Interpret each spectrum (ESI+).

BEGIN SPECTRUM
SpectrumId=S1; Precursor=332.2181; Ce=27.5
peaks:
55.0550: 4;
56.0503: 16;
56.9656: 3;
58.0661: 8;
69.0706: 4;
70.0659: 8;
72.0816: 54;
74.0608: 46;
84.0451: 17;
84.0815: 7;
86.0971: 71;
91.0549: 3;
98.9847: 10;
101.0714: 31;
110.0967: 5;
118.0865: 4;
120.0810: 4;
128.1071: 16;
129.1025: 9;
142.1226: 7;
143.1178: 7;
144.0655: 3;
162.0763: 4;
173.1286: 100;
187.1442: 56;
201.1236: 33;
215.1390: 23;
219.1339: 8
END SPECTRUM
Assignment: Ion C15H30N3O5+, likely [M+H]+ of C15H29N3O5; structure open.
Peak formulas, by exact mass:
- 55.0550 C4H7+
- 56.0503 C3H6N+
- 58.0661 C3H8N+
- 70.0659 C4H8N+
- 72.0816 C4H10N+
- 74.0608 C3H8NO+
- 84.0451 C4H6NO+
- 84.0815 C5H10N+
- 86.0971 C5H12N+
- 101.0714 C4H9N2O+
- 110.0967 C7H12N+
- 128.1071 C7H14NO+
- 129.1025 C6H13N2O+
- 142.1226 C8H16NO+
- 143.1178 C7H15N2O+
- 173.1286 C8H17N2O2+
- 187.1442 C9H19N2O2+
- 201.1236 C9H17N2O3+
- 215.1390 C10H19N2O3+
- 219.1339 C9H19N2O4+
Candidates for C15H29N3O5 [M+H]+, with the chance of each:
- Thr-Val-Leu, CC(C)CC(NC(=O)C(NC(=O)C(N)C(C)O)C(C)C)C(=O)O, p=0.20
- Thr-Val-Ile, CCC(C)C(NC(=O)C(NC(=O)C(N)C(C)O)C(C)C)C(=O)O, p=0.14
- other, p=0.66

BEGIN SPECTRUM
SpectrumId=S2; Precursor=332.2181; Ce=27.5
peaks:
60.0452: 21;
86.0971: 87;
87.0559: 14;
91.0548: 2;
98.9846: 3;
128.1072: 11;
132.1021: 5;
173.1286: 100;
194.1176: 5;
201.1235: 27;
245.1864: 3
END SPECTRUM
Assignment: Tentatively Ser-Ile-Leu, CCC(C)C(NC(=O)C(N)CO)C(=O)NC(CC(C)C)C(=O)O or a related isomer (C15H29N3O5, [M+H]+). Class: Carboxylic acids and derivatives.
Peak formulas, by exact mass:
- 60.0452 C2H6NO+
- 86.0971 C5H12N+
- 87.0559 C3H7N2O+
- 128.1072 C7H14NO+
- 132.1021 C6H14NO2+
- 173.1286 C8H17N2O2+
- 201.1235 C9H17N2O3+
Candidates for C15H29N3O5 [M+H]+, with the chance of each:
- Ser-Ile-Ile, CCC(C)C(NC(=O)C(NC(=O)C(N)CO)C(C)CC)C(=O)O, p=0.16
- Ser-Ile-Leu, CCC(C)C(NC(=O)C(N)CO)C(=O)NC(CC(C)C)C(=O)O, p=0.10
- Ser-Leu-Leu, CC(C)CC(NC(=O)C(CC(C)C)NC(=O)C(N)CO)C(=O)O, p=0.04
- Ser-Leu-Ile, CCC(C)C(NC(=O)C(CC(C)C)NC(=O)C(N)CO)C(=O)O, p=0.04
- other, p=0.66

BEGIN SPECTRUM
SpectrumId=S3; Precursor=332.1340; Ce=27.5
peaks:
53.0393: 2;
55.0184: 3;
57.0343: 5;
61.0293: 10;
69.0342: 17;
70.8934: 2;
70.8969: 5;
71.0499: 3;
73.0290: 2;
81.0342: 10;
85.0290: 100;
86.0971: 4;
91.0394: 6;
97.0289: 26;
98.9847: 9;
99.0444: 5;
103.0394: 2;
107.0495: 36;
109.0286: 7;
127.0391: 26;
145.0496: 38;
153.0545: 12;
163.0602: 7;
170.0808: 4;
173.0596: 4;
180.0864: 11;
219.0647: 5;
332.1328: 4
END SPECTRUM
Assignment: Tentatively O=C(O)Cc1ccc(OC2OC(CO)C(O)C(O)C2O)cc1 or a related isomer (C14H18O8, [M+NH4]+). Class: Organooxygen compounds.
Peak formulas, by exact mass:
- 57.0343 C3H5O+
- 61.0293 C2H5O2+
- 69.0342 C4H5O+
- 81.0342 C5H5O+
- 85.0290 C4H5O2+
- 91.0394 C3H7O3+
- 97.0289 C5H5O2+
- 99.0444 C5H7O2+
- 107.0495 C7H7O+
- 109.0286 C6H5O2+
- 127.0391 C6H7O3+
- 145.0496 C6H9O4+
- 153.0545 C8H9O3+
- 163.0602 C6H11O5+
- 170.0808 C8H12NO3+
- 180.0864 C6H14NO5+
- 219.0647 C12H11O4+
- 332.1328 precursor
Candidates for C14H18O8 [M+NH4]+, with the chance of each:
- O=C(O)Cc1ccc(OC2OC(CO)C(O)C(O)C2O)cc1, p=0.25
- O=C(Cc1ccc(O)cc1)OC1OC(CO)C(O)C(O)C1O (in silico), p=0.05
- 2-Hydroxyphenylacetic acid O-b-glucoside, O=C(O)Cc1ccccc1OC1OC(CO)C(O)C(O)C1O, p=0.04
- Mandelic acid O-Glucopyranoside, O=C(O)C(OC1OC(CO)C(O)C(O)C1O)c1ccccc1, p=0.04
- other, p=0.62

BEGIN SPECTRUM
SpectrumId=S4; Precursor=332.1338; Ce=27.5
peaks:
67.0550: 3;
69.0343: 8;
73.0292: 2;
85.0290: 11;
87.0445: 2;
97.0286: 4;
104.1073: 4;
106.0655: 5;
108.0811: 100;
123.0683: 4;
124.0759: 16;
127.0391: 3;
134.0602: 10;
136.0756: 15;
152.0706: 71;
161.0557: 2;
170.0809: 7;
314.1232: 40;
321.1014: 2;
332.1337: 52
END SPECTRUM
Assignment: Tentatively Pyridoxine + O-Hex, Cc1ncc(COC2OC(CO)C(O)C(O)C2O)c(CO)c1O or a related isomer (C14H21NO8, [M+H]+). Class: Pyridines and derivatives.
Peak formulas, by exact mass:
- 69.0343 C4H5O+
- 85.0290 C4H5O2+
- 97.0286 C5H5O2+
- 106.0655 C7H8N+
- 108.0811 C7H10N+
- 124.0759 C7H10NO+
- 134.0602 C8H8NO+
- 136.0756 C8H10NO+
- 152.0706 C8H10NO2+
- 170.0809 C8H12NO3+
- 314.1232 C14H20NO7+ loss of H2O
- 332.1337 precursor
Candidates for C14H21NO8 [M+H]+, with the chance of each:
- Pyridoxine + O-Hex, Cc1ncc(COC2OC(CO)C(O)C(O)C2O)c(CO)c1O, p=0.24
- Cc1ncc(COCC2OC(O)C(O)C(O)C2O)c(CO)c1O, p=0.06
- Cc1ncc(COC2(CO)OC(CO)C(O)C2O)c(CO)c1O, p=0.04
- other, p=0.66

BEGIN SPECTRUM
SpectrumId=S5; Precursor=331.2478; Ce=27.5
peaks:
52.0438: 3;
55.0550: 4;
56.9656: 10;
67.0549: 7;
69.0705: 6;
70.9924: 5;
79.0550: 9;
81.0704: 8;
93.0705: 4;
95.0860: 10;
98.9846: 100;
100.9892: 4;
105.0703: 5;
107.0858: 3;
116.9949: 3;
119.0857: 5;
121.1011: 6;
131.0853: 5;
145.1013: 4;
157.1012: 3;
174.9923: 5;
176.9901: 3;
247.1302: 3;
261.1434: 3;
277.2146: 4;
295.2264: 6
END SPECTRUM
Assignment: Ion C18H35O5+, likely [M+H]+ of C18H34O5; structure open. Some main peaks are unassigned, so the spectrum may be mixed.

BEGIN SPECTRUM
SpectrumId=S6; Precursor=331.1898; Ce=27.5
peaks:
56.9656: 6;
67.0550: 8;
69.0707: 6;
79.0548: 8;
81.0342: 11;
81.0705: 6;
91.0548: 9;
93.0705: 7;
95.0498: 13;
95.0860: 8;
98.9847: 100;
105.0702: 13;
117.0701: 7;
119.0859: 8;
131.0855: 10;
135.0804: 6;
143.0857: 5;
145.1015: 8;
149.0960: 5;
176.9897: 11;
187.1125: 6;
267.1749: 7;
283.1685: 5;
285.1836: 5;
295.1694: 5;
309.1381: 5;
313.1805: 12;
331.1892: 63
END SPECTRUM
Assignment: Best ion formula, uncertain: C20H27O4+.

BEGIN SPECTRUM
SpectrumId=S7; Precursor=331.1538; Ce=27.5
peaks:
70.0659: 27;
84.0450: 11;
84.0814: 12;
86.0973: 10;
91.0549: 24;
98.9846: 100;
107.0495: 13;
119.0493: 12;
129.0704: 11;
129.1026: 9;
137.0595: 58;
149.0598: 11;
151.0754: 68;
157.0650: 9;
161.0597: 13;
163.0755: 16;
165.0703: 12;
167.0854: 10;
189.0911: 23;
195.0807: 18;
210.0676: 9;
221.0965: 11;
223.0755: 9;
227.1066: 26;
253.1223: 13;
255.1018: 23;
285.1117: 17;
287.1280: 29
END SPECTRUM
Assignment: Losses from the precursor: C2H6O to 285.1117. Small ions: 129.1026 C6H13N2O+, 129.0704 C10H9+, 107.0495 C7H7O+, 91.0549 C7H7+, 84.0814 C5H10N+, 84.0450 C4H6NO+. Possible markers: 91.0549 (benzyl or tropylium).

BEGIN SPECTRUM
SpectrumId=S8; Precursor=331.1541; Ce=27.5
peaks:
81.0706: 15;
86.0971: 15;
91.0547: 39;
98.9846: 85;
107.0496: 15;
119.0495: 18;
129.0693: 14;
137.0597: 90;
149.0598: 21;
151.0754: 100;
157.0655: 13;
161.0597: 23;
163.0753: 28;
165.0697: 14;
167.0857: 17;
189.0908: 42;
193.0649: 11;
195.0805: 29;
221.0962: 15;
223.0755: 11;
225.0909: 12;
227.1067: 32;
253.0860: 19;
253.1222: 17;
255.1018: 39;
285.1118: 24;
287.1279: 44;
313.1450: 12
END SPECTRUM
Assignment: Losses from the precursor: H2O to 313.1450, C2H6O to 285.1118. Small ions: 107.0496 C7H7O+, 91.0547 C7H7+, 86.0971 C5H12N+. Possible markers: 91.0547 (benzyl or tropylium), 86.0971 (leucine or isoleucine immonium).

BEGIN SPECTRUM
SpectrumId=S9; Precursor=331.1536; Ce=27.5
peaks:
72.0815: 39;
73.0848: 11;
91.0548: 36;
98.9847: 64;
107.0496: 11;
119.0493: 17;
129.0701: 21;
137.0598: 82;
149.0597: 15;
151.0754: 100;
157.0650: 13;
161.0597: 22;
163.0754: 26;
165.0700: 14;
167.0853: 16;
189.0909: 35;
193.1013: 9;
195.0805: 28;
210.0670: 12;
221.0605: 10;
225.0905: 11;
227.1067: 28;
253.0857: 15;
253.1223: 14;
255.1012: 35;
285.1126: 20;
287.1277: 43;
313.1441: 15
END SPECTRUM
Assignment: Ion C19H23O5+, likely [M+H]+ of C19H22O5; structure open.
Peak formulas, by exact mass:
- 91.0548 C7H7+
- 107.0496 C7H7O+
- 119.0493 C8H7O+
- 129.0701 C10H9+
- 137.0598 C8H9O2+
- 149.0597 C9H9O2+
- 151.0754 C9H11O2+
- 157.0650 C11H9O+
- 161.0597 C10H9O2+
- 163.0754 C10H11O2+
- 165.0700 C13H9+
- 167.0853 C13H11+
- 189.0909 C12H13O2+
- 193.1013 C15H13+
- 195.0805 C14H11O+
- 210.0670 C14H10O2+•
- 227.1067 C15H15O2+
- 253.0857 C16H13O3+ loss of C3H10O2
- 253.1223 C17H17O2+ loss of C2H6O3
- 255.1012 C16H15O3+ loss of C3H8O2
- 285.1126 C17H17O4+ loss of C2H6O
- 287.1277 C17H19O4+ loss of C2H4O
- 313.1441 C19H21O4+ loss of H2O

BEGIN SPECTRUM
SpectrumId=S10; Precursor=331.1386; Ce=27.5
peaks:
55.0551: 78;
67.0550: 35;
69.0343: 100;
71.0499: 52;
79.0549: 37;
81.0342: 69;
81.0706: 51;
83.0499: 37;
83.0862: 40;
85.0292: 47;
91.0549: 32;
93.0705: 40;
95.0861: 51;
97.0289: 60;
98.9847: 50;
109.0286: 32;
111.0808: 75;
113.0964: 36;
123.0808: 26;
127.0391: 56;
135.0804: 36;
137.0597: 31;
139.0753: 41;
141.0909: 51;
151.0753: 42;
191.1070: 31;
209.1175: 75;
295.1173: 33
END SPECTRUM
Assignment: Ion C15H23O8+, likely [M+H]+ of C15H22O8; structure open.
Peak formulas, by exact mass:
- 55.0551 C4H7+
- 67.0550 C5H7+
- 69.0343 C4H5O+
- 71.0499 C4H7O+
- 79.0549 C6H7+
- 81.0342 C5H5O+
- 81.0706 C6H9+
- 83.0499 C5H7O+
- 83.0862 C6H11+
- 85.0292 C4H5O2+
- 91.0549 C7H7+
- 93.0705 C7H9+
- 95.0861 C7H11+
- 97.0289 C5H5O2+
- 109.0286 C6H5O2+
- 111.0808 C7H11O+
- 113.0964 C7H13O+
- 123.0808 C8H11O+
- 127.0391 C6H7O3+
- 135.0804 C9H11O+
- 137.0597 C8H9O2+
- 139.0753 C8H11O2+
- 141.0909 C8H13O2+
- 151.0753 C9H11O2+
- 191.1070 C12H15O2+
- 209.1175 C12H17O3+
- 295.1173 C15H19O6+ loss of 2 H2O

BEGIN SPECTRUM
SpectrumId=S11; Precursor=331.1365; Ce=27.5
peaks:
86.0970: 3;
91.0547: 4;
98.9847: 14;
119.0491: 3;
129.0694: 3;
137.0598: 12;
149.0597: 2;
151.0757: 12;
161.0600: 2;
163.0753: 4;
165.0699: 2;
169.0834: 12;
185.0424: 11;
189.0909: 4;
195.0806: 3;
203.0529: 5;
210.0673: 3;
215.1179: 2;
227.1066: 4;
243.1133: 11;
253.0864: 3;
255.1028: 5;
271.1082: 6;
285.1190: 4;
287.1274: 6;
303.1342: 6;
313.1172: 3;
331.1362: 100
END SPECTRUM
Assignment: Losses from the precursor: C6H10O5 to 169.0834. Small ions: 151.0757 C9H11O2+, 119.0491 C8H7O+, 91.0547 C7H7+, 86.0970 C5H12N+. Possible markers: 91.0547 (benzyl or tropylium), 86.0970 (leucine or isoleucine immonium).

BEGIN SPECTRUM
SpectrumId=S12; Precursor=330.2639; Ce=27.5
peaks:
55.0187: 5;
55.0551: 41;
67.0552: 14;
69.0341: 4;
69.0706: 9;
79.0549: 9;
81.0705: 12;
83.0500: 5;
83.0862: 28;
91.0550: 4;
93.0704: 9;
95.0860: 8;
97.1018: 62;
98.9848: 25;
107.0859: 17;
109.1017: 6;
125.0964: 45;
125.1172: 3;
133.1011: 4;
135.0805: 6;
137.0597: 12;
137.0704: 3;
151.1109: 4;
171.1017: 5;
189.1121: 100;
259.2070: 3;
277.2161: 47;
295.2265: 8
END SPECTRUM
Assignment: Ion C18H36NO4+, likely [M+NH4]+ of C18H32O4; structure open. Class: Fatty Acyls.
Peak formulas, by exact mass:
- 55.0187 C3H3O+
- 55.0551 C4H7+
- 67.0552 C5H7+
- 69.0341 C4H5O+
- 69.0706 C5H9+
- 79.0549 C6H7+
- 81.0705 C6H9+
- 83.0500 C5H7O+
- 83.0862 C6H11+
- 93.0704 C7H9+
- 95.0860 C7H11+
- 97.1018 C7H13+
- 107.0859 C8H11+
- 109.1017 C8H13+
- 125.0964 C8H13O+
- 135.0805 C9H11O+
- 137.0597 C8H9O2+
- 171.1017 C9H15O3+
- 189.1121 C9H17O4+
- 277.2161 C18H29O2+ loss of 2 H2O + NH3
- 295.2265 C18H31O3+ loss of H2O + NH3
Candidates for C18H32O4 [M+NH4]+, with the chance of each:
- 9-[(Z)-non-2-enoxy]-9-oxononanoic acid, CCCCCCC=CCOC(=O)CCCCCCCC(=O)O, p=0.49
- other, p=0.51

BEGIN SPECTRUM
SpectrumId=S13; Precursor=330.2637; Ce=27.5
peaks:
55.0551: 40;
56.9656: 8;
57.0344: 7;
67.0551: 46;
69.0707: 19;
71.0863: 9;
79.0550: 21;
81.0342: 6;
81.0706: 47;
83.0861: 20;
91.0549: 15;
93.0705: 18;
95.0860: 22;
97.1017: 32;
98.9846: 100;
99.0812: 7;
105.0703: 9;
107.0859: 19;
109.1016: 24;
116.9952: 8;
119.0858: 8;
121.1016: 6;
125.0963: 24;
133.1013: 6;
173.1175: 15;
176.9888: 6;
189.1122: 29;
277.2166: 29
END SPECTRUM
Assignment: Ion C18H36NO4+, likely [M+NH4]+ of C18H32O4; structure open.
Peak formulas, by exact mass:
- 55.0551 C4H7+
- 57.0344 C3H5O+
- 67.0551 C5H7+
- 69.0707 C5H9+
- 71.0863 C5H11+
- 79.0550 C6H7+
- 81.0342 C5H5O+
- 81.0706 C6H9+
- 83.0861 C6H11+
- 91.0549 C7H7+
- 93.0705 C7H9+
- 95.0860 C7H11+
- 97.1017 C7H13+
- 99.0812 C6H11O+
- 105.0703 C8H9+
- 107.0859 C8H11+
- 109.1016 C8H13+
- 119.0858 C9H11+
- 121.1016 C9H13+
- 125.0963 C8H13O+
- 133.1013 C10H13+
- 173.1175 C9H17O3+
- 189.1122 C9H17O4+
- 277.2166 C18H29O2+ loss of 2 H2O + NH3

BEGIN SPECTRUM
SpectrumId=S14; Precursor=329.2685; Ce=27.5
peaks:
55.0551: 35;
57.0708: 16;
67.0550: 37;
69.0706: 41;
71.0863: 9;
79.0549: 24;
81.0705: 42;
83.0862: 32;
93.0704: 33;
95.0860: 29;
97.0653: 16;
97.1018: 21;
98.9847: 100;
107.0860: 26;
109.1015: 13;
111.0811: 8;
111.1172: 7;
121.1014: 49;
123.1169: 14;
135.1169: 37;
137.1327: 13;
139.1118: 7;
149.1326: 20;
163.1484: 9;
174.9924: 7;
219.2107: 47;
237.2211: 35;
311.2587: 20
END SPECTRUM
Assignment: The ion is C19H37O4+. Class: Glycerolipids.
Peak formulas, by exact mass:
- 55.0551 C4H7+
- 57.0708 C4H9+
- 67.0550 C5H7+
- 69.0706 C5H9+
- 71.0863 C5H11+
- 79.0549 C6H7+
- 81.0705 C6H9+
- 83.0862 C6H11+
- 93.0704 C7H9+
- 95.0860 C7H11+
- 97.0653 C6H9O+
- 97.1018 C7H13+
- 107.0860 C8H11+
- 109.1015 C8H13+
- 111.0811 C7H11O+
- 111.1172 C8H15+
- 121.1014 C9H13+
- 123.1169 C9H15+
- 135.1169 C10H15+
- 137.1327 C10H17+
- 139.1118 C9H15O+
- 149.1326 C11H17+
- 163.1484 C12H19+
- 219.2107 C16H27+
- 237.2211 C16H29O+ loss of C3H8O3
- 311.2587 C19H35O3+ loss of H2O

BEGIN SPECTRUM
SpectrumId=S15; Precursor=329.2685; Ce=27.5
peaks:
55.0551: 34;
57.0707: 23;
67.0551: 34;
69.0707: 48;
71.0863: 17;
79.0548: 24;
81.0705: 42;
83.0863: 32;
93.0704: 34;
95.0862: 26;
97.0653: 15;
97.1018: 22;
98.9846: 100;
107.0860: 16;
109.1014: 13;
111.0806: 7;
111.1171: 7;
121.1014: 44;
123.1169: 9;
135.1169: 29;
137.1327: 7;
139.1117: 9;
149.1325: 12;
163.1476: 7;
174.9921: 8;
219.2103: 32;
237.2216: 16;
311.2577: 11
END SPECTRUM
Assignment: The ion is C19H37O4+.
Peak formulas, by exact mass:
- 55.0551 C4H7+
- 57.0707 C4H9+
- 67.0551 C5H7+
- 69.0707 C5H9+
- 71.0863 C5H11+
- 79.0548 C6H7+
- 81.0705 C6H9+
- 83.0863 C6H11+
- 93.0704 C7H9+
- 95.0862 C7H11+
- 97.0653 C6H9O+
- 97.1018 C7H13+
- 107.0860 C8H11+
- 109.1014 C8H13+
- 111.0806 C7H11O+
- 111.1171 C8H15+
- 121.1014 C9H13+
- 123.1169 C9H15+
- 135.1169 C10H15+
- 137.1327 C10H17+
- 139.1117 C9H15O+
- 149.1325 C11H17+
- 163.1476 C12H19+
- 219.2103 C16H27+
- 237.2216 C16H29O+ loss of C3H8O3

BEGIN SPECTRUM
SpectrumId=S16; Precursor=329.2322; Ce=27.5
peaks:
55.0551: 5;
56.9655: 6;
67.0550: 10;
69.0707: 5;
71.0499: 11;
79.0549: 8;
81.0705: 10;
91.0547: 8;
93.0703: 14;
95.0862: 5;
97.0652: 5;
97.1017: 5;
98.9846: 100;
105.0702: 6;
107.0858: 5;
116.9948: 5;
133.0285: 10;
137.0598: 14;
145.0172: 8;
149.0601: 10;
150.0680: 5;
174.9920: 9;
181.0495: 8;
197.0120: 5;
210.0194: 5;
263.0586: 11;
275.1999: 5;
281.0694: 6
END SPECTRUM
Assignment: Best ion formula, uncertain: C18H33O5+. Some main peaks are unassigned, so the spectrum may be mixed.

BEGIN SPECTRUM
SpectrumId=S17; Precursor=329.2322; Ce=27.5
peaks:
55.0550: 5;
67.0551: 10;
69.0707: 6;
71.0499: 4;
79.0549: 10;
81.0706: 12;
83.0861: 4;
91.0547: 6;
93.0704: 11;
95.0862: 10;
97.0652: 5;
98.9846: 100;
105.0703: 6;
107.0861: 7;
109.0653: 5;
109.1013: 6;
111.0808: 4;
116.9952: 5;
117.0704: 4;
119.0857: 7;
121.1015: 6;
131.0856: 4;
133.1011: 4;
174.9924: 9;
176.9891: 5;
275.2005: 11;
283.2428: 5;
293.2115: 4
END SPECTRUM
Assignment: Best ion formula, uncertain: C18H33O5+. Some main peaks are unassigned, so the spectrum may be mixed.

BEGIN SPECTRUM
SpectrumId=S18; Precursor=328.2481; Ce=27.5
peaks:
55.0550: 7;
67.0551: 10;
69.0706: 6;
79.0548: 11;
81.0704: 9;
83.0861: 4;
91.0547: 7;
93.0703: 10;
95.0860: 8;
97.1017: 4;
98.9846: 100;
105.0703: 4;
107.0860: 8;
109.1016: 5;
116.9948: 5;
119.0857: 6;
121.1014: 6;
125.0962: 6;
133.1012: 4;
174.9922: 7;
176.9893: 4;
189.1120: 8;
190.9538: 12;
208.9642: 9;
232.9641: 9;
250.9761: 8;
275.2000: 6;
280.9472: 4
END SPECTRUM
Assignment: Ion C18H34NO4+, likely [M+NH4]+ of C18H30O4; structure open. Some main peaks are unassigned, so the spectrum may be mixed.

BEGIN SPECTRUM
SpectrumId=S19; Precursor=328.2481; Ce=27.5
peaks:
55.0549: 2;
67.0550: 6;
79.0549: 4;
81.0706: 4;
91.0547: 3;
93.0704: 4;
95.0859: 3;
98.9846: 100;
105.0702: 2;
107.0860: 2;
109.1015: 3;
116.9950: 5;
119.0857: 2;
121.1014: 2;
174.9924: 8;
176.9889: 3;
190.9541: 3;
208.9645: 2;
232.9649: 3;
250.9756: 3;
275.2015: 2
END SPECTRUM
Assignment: Ion C18H34NO4+, likely [M+NH4]+ of C18H30O4; structure open. Some main peaks are unassigned, so the spectrum may be mixed.

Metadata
Organism listed for the study: Taraxacum mongolicum
Mass spectrometer: Q Exactive
Project: Reference metabolome of Taraxacum mongolicum, several tissues, redundant spectra removed
